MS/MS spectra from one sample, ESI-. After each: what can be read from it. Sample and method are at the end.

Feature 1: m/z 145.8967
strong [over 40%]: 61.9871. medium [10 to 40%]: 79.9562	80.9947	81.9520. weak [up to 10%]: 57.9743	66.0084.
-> Reads as inorganic or metal-containing ion. Confidence 0.80. The spectrum may be mixed. Observed at 13.2 min. Energy setting: 30.

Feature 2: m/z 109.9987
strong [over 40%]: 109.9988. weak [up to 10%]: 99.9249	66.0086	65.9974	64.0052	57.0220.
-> Reads as inorganic or metal-containing ion. This scan alone may not settle the call. Confidence 0.78. Observed at 13.3 min. Energy setting: 30.

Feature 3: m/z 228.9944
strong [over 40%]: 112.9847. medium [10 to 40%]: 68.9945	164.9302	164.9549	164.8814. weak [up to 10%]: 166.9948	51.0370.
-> Best ion formula, uncertain: C4H3F6O4-. Observed at 13.3 min. Energy setting: 30.

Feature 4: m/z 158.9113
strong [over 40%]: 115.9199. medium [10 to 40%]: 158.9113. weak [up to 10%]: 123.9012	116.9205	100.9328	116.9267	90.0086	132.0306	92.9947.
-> Reads as inorganic or metal-containing ion. Confidence 0.80. The spectrum may be mixed. Observed at 13.4 min. Energy setting: 30.

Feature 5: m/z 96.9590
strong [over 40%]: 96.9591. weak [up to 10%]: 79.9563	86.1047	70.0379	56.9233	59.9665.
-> Reads as inorganic or metal-containing ion. Confidence 0.65. Observed at 13.4 min. Energy setting: 30.

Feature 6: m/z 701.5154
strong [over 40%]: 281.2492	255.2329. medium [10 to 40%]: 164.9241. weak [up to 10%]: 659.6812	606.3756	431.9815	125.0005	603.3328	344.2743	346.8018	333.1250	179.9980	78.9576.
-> Best ion formula, uncertain: C39H74O8P-. This scan alone may not settle the call. Confidence 0.72. Observed at 13.4 min. Energy setting: 30.
Peak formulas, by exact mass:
125.0005 C2H6O4P-
255.2329 C16H31O2-
281.2492 C18H33O2-
Chance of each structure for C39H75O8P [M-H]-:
1-palmitoyl-2-oleoyl-glycero-3-phosphoethanol, CCCCCCCCC=CCCCCCCCC(=O)OC(COC(=O)CCCCCCCCCCCCCCC)COP(=O)(O)OCC: 23%
CCCCCCCCC=CCCCCCCCC(=O)OCC(COP(=O)(O)OCC)OC(=O)CCCCCCCCCCCCCCC: 11%
CCCCCC=CCCCCCCCCCCC(=O)OC(COC(=O)CCCCCCCCCCCCCCC)COP(=O)(O)OCC: 8%
not listed: 58%

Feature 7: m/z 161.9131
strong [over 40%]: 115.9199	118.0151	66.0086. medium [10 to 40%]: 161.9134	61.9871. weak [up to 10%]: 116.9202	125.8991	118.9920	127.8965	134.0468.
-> Reads as inorganic or metal-containing ion. Confidence 0.80. Observed at 13.4 min. Energy setting: 30.

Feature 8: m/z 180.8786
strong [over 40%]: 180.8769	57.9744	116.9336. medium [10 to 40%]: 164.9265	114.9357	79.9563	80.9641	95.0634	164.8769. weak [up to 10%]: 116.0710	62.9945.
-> Reads as inorganic or metal-containing ion. Confidence 0.80. Observed at 13.4 min. Energy setting: 30.

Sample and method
Organism: Homo sapiens
Acquired on: Thermo Q Exactive Orbitrap
Preparation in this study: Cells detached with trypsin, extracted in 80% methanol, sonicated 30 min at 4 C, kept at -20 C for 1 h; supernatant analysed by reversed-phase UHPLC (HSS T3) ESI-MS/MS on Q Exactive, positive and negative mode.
This injection: method: negative mode, reversed phase; material: cultured cells; time: 24 h; strain: T24 bladder cancer cell line; chromatography: Reversed phase; Acquity UPLC HSS T3 (150 x 2.1mm,1.8um)
Project: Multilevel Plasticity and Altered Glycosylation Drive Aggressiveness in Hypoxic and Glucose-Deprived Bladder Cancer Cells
